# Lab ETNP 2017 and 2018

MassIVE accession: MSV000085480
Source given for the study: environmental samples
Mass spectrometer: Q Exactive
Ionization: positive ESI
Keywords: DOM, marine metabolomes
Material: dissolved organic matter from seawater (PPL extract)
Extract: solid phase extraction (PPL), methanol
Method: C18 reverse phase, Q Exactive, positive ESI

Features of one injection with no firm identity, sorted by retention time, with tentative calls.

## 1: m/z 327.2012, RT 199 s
89.0598,100[C4H9O2+] 133.0859,49[C6H13O3+] 327.2032,34[C14H31O8+ (precursor)] 177.1123,11[C8H17O4+] 241.0720,7 310.1482,5 286.0938,4 309.1413,4 87.0441,3 282.1315,3 109.0650,2 309.1837,2
Result: [M+H]+ of C14H30O8; a weak lead is heptaethylene glycol, OCCOCCOCCOCCOCCOCCOCCO or something close to it.
Ranked candidates for C14H30O8 [M+H]+: heptaethylene glycol, OCCOCCOCCOCCOCCOCCOCCO: 13%; other: 87%

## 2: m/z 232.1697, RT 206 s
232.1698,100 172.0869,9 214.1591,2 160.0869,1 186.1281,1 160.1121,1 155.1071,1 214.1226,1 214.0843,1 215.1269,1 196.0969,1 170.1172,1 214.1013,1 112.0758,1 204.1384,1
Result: Best ion formula, uncertain: C15H22NO+. This scan alone may not settle the call.

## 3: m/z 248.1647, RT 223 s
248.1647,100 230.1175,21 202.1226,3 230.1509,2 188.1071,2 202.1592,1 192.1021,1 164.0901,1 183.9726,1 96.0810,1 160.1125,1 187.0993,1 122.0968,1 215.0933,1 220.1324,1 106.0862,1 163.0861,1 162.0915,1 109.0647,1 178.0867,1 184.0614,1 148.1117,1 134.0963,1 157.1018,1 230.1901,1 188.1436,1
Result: Ion C15H22NO2+, likely [M+H]+ of C15H21NO2; structure open.

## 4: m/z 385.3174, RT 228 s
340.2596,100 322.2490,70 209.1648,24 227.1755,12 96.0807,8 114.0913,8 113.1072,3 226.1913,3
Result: Mass differences fit C2H7N to 340.2596. Ranked ion formulas (unconfirmed): C20H41N4O3+ (100% of fragment height). Top candidate: [M+H]+ of C20H40N4O3. If C20H41N4O3+: fragments: 340.2596 C18H34N3O3+, 322.2490 C18H32N3O2+, 227.1755 C12H23N2O2+, 209.1648 C12H21N2O+, 114.0913 C6H12NO+, 96.0807 C6H10N+. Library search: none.

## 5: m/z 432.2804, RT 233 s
89.0598,100[C4H9O2+] 133.0860,71[C6H13O3+] 177.1123,21[C8H17O4+] 415.2541,20[C18H39O10+ (loss of NH3)] 87.0442,5[C4H7O2+] 107.0703,3 221.1381,3 371.2278,2 131.0707,2 327.1999,2
Result: Likely Nonaethylene glycol, OCCOCCOCCOCCOCCOCCOCCOCCOCCO (C18H38O10, [M+NH4]+). Class: Organooxygen compounds.
Ranked candidates for C18H38O10 [M+NH4]+: Nonaethylene glycol, OCCOCCOCCOCCOCCOCCOCCOCCOCCO: 88%; other: 12%

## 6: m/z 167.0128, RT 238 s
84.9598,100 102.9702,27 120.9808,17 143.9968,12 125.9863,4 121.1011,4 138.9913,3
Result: Likely inorganic or metal-containing ion.

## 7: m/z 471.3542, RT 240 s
471.3542,100[C24H47N4O5+ (precursor)] 100.1121,28[C6H14N+] 210.1490,21[C12H20NO2+] 209.1649,14[C12H21N2O+] 453.3441,9[C24H45N4O4+ (loss of H2O)] 227.1755,6[C12H23N2O2+] 182.1540,5[C11H20NO+] 228.1596,5[C12H22NO3+] 245.1858,4[C12H25N2O3+] 337.2117,3 226.1911,2[C12H24N3O+] 128.0710,2[C6H10NO2+] 114.0914,2[C6H12NO+] 435.3327,2[C24H43N4O3+ (loss of 2 H2O)] 83.0857,2[C6H11+] 111.0441,2[C6H7O2+] 326.2801,2[C18H36N3O2+] 343.3069,1[C18H39N4O2+] 358.2699,1[C18H36N3O4+] 139.0866,1[C7H11N2O+] 336.2281,1 117.1385,1[C6H17N2+] 140.0701,1 341.2427,1 192.1380,1 95.0494,1 175.1116,1 386.1485,1
Result: [M+H]+ of C24H46N4O5; a weak lead is NCCCCCCNC(=O)CCCCC(=O)NCCCCCCNC(=O)CCCCC(=O)O or something close to it.
Ranked candidates for C24H46N4O5 [M+H]+: NCCCCCCNC(=O)CCCCC(=O)NCCCCCCNC(=O)CCCCC(=O)O: 40%; other: 60%

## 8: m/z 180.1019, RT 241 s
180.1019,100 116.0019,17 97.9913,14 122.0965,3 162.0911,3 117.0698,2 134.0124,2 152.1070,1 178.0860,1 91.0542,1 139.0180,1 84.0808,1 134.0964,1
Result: Best ion formula, uncertain: C10H14NO2+.

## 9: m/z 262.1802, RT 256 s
262.1803,100[C16H24NO2+ (precursor)] 244.1336,4 110.0964,3[C7H12N+] 209.1536,3[C13H21O2+ (loss of C3H3N)] 244.1697,2[C16H22NO+ (loss of H2O)] 216.1746,2[C15H22N+ (loss of CH2O2)] 146.0963,2[C10H12N+] 206.1178,1[C12H16NO2+ (loss of C4H8)] 151.1118,1[C10H15O+] 216.1393,1[C14H18NO+ (loss of C2H6O)] 121.1012,1[C9H13+] 244.0978,1 119.0855,1[C9H11+] 123.0804,1[C8H11O+] 167.1068,1[C10H15O2+ (loss of C6H9N)] 216.1025,1 109.0647,1[C7H9O+] 180.1017,1[C10H14NO2+ (loss of C6H10)] 147.0804,1[C10H11O+] 227.1643,1 133.1015,1[C10H13+] 127.1119,1[C8H15O+] 230.1555,1 173.1331,1[C13H17+ (loss of C3H7NO2)] 85.0646,1[C5H9O+] 109.1010,1[C8H13+] 93.0696,1[C7H9+] 124.0760,1[C7H10NO+] 188.1416,1 221.1304,1 95.0852,1[C7H11+] 145.1009,1[C11H13+] 188.1067,1[C12H14NO+ (loss of C4H10O)]
Result: Composition C16H24NO2+; not identified further.

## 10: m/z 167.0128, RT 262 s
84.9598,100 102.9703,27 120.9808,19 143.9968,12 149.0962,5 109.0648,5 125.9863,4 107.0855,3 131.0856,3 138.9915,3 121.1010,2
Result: Likely inorganic or metal-containing ion.

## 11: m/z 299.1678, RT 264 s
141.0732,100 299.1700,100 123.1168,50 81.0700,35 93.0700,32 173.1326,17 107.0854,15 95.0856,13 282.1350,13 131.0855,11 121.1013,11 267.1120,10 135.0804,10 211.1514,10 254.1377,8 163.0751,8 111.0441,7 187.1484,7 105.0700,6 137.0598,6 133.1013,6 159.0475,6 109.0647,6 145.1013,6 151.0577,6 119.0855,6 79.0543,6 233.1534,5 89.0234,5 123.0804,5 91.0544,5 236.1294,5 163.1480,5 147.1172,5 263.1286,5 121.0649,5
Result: Ranked ion formulas (unconfirmed): C16H27O3S+ (88% of fragment height). If C16H27O3S+: fragment formulas: 233.1534 C15H21O2+, 211.1514 C13H23S+, 187.1484 C14H19+, 173.1326 C13H17+, 163.1480 C12H19+, 163.0751 C10H11O2+, 159.0475 C7H11O2S+, 151.0577 C9H11S+, 147.1172 C11H15+, 145.1013 C11H13+, 141.0732 C8H13S+, 137.0598 C8H9O2+, 135.0804 C9H11O+, 133.1013 C10H13+, 131.0855 C10H11+, 123.1168 C9H15+, 123.0804 C8H11O+, 121.1013 C9H13+, 121.0649 C8H9O+, 119.0855 C9H11+, 111.0441 C6H7O2+, 109.0647 C7H9O+, 107.0854 C8H11+, 105.0700 C8H9+, 95.0856 C7H11+, 93.0700 C7H9+, 91.0544 C7H7+, 89.0234 C3H5O3+, 81.0700 C6H9+, 79.0543 C6H7+. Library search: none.

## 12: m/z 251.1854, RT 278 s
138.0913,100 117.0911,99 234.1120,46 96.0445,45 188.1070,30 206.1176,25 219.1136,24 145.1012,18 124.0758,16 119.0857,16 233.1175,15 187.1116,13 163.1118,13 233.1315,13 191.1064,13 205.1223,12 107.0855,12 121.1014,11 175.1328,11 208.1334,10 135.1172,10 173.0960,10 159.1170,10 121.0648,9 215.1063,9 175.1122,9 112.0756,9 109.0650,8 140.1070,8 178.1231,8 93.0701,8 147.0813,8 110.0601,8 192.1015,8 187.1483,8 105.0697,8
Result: By mass alone: 140.1070 C8H14NO+, 138.0913 C8H12NO+, 124.0758 C7H10NO+, 117.0911 C6H13O2+, 112.0756 C6H10NO+, 110.0601 C6H8NO+, 96.0445 C5H6NO+. Formula: undetermined. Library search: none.

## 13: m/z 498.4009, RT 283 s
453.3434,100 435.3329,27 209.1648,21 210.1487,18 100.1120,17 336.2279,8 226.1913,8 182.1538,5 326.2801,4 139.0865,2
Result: Mass differences fit C2H7N to 453.3434. By mass alone: 100.1120 C6H14N+. Formula: undetermined. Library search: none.

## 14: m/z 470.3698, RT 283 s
453.3435,100[C24H45N4O4+ (loss of NH3)] 435.3329,26[C24H43N4O3+ (loss of H2O + NH3)] 209.1648,20[C12H21N2O+] 210.1488,17[C12H20NO2+] 100.1120,15[C6H14N+] 226.1913,7[C12H24N3O+] 336.2280,7 182.1538,4[C11H20NO+] 326.2800,4
Result: [M+NH4]+ of C24H44N4O4; best candidate, uncertain: O=C1CCCCC(=O)NCCCCCCNC(=O)CCCCC(=O)NCCCCCCN1.
Ranked candidates for C24H44N4O4 [M+NH4]+: O=C1CCCCC(=O)NCCCCCCNC(=O)CCCCC(=O)NCCCCCCN1: 68%; other: 32%

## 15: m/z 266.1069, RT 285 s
182.0496,100[C6H8N5S+ (loss of C5H8O)] 266.1076,71[C11H16N5OS+ (precursor)] 248.0962,20[C11H14N5S+ (loss of H2O)] 231.0698,7[C11H11N4S+ (loss of H2O + NH3)] 248.1284,6 220.1323,3 179.1194,3 165.0226,3 134.0463,3 194.0494,2 248.1653,2
Result: Likely CSc1nc(NCC=C(C)CO)c2[nH]cnc2n1 (C11H15N5OS, [M+H]+).
Ranked candidates for C11H15N5OS [M+H]+: CSc1nc(NCC=C(C)CO)c2[nH]cnc2n1: 79%; other: 21%

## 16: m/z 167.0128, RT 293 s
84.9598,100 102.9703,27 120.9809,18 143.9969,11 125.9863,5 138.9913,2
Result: Likely inorganic or metal-containing ion.
